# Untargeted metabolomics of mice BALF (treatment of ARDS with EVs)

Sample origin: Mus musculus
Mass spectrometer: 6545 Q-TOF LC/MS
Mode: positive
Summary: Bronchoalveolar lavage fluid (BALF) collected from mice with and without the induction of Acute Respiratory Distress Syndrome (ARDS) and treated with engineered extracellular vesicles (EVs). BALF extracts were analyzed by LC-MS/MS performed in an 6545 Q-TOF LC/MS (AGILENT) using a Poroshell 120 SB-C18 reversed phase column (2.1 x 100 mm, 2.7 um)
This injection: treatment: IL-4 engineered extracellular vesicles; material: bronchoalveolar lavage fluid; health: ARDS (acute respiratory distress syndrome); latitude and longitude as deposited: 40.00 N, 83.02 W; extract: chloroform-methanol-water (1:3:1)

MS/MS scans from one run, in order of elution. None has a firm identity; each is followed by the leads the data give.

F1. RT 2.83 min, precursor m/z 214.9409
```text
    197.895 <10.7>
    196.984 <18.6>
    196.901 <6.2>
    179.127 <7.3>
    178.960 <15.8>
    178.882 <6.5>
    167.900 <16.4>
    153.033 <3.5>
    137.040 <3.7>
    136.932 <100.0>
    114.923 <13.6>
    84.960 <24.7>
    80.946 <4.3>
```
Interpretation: Reads as inorganic or metal-containing ion. Confidence 0.65.

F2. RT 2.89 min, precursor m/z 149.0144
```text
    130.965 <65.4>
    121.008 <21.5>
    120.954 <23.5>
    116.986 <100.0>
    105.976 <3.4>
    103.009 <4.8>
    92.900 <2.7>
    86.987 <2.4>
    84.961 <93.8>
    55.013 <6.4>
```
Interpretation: Reads as inorganic or metal-containing ion. Confidence 0.80.

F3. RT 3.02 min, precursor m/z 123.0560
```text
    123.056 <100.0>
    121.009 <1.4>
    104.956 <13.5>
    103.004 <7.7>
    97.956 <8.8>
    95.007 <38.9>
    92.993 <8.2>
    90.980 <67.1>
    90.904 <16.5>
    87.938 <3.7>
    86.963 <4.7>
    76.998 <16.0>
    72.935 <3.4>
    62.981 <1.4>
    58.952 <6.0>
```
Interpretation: Tentative composition C6H7N2O+.
